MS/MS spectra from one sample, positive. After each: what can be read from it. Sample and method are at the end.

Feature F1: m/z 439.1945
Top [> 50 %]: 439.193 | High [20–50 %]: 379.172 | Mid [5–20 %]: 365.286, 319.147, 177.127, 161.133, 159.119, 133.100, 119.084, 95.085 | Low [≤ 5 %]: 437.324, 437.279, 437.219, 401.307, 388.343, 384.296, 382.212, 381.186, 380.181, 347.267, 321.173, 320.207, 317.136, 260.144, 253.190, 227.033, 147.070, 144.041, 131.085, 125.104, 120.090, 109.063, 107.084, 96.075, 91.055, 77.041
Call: Neutral losses: C2H4O2 to 379.172. Peaks explained: 379.172 C18H28NaO7+, 177.127 C12H17O+, 133.100 C10H13+. Ion formula probably C20H32NaO9+. tR 177 s.

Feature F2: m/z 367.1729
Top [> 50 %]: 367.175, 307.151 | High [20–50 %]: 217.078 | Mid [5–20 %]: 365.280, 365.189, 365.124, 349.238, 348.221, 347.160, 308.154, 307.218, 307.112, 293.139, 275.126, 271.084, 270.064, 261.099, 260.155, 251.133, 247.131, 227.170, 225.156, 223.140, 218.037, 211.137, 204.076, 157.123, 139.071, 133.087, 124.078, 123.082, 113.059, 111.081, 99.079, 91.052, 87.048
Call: Neutral losses: C2H4O2 to 307.151. Ion formula probably C17H28NaO7+. A better scan would help confirm this. tR 177 s.

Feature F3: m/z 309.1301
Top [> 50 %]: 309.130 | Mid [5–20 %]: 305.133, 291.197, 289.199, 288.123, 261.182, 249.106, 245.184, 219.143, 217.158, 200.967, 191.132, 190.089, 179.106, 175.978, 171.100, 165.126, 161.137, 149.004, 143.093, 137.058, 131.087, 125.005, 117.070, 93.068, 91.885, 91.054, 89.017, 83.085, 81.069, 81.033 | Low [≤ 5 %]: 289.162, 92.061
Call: Ion formula probably C14H22NaO6+. A better scan would help confirm this. tR 178 s.

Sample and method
Species: Homo sapiens
Acquired on: maXis
Study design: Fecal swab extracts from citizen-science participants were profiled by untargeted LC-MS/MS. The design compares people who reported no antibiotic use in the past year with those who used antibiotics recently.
Extract: 90% ethanol
Method: RP C18 LC-MS/MS positive, maXis qTOF
Material: feces (swab extract)
Project: AMG 500 antibiotics 09222016
